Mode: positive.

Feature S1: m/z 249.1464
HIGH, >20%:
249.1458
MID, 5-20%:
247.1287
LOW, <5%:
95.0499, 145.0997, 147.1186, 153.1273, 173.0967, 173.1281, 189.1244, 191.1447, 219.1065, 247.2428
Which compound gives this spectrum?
Tentative composition C13H22NaO3+. Eluted at 180 s.

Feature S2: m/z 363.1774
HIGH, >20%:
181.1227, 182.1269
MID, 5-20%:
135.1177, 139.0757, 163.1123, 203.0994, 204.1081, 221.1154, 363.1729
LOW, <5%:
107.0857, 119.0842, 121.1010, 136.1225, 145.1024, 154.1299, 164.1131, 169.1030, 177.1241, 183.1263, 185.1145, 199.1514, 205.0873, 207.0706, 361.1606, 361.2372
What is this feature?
Tentative composition C20H27O6+. Eluted at 198 s.
Peak assignments: 135.1177 C10H15+ | 139.0757 C8H11O2+ | 163.1123 C11H15O+ | 181.1227 C11H17O2+

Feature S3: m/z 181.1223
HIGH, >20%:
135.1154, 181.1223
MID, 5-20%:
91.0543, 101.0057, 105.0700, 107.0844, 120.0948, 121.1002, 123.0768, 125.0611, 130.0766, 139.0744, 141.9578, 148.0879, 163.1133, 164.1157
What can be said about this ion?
The ion is C11H17O2+. Class: Benzofurans. Eluted at 226 s.
Peak assignments: 91.0543 C7H7+ (C4H10O2 lost) | 105.0700 C8H9+ (C3H8O2 lost) | 107.0844 C8H11+ (C3H6O2 lost) | 121.1002 C9H13+ (C2H4O2 lost) | 130.0766 C10H10+• | 139.0744 C8H11O2+ (C3H6 lost) | 148.0879 C10H12O+• | 181.1223 C11H17O2+ precursor

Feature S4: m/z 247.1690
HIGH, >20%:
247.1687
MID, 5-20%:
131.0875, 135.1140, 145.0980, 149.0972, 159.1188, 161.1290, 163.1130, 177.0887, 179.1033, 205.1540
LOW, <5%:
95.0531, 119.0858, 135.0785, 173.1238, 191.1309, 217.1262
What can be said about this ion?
Tentative composition C16H23O2+. Eluted at 298 s.

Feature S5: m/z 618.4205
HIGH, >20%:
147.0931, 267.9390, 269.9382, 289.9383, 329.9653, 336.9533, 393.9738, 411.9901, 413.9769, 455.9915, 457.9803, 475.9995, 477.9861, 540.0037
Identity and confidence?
Tentative composition C32H60NO10+. The call may need more than this one scan. Much of the strong signal is not assigned to this ion. Eluted at 436 s.

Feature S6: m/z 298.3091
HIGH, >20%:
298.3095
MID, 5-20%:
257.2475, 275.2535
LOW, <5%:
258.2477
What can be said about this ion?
Tentative composition C19H40NO+. Eluted at 589 s.

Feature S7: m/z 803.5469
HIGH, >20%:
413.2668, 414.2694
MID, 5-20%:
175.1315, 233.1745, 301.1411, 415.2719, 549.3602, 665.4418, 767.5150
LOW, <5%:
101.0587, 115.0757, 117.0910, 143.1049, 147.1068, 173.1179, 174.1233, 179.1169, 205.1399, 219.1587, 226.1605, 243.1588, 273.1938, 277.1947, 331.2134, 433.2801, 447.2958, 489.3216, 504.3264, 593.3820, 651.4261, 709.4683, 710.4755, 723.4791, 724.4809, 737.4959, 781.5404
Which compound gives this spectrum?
Tentative composition C48H76NaO8+. Class: Steroids and steroid derivatives. Eluted at 599 s.
Peak assignments: 115.0757 C6H11O2+ | 117.0910 C6H13O2+ | 219.1587 C11H23O4+ | 233.1745 C12H25O4+ | 277.1947 C21H25+ | 301.1411 C16H22NaO4+

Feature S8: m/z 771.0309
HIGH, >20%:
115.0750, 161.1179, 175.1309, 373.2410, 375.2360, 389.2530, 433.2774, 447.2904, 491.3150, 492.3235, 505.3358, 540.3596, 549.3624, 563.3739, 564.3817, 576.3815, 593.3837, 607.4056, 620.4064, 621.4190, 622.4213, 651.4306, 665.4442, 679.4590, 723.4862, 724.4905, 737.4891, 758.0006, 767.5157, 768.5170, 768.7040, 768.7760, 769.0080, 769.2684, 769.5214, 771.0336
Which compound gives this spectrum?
Fragments with one fitting formula: 161.1179 C8H17O3+. No formula scored well. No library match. Eluted at 670 s.

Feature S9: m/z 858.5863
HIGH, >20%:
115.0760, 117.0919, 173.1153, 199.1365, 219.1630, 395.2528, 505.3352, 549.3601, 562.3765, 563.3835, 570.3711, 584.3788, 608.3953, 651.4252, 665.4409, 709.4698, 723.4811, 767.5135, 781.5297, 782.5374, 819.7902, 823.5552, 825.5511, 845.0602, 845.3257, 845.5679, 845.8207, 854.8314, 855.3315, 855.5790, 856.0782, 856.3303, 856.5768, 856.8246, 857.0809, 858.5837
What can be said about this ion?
Fragments with one fitting formula: 117.0919 C6H13O2+, 115.0760 C6H11O2+. No formula scored well. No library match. Eluted at 741 s.

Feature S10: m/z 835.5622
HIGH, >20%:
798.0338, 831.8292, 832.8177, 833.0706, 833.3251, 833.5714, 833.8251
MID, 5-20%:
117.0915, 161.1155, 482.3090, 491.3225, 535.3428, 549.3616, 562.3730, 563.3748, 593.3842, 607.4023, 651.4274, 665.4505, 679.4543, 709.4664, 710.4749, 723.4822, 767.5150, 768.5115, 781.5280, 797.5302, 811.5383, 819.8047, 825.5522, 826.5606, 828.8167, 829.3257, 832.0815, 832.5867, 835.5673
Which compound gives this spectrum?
Neutral losses: 3 H2O to 781.5280. Fragments with one fitting formula: 117.0915 C6H13O2+. No formula scored well. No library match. Eluted at 746 s.

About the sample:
Species: Cyanobacteria
MS platform: maXis
Study: Cyanobacteria Plate 32 33 34
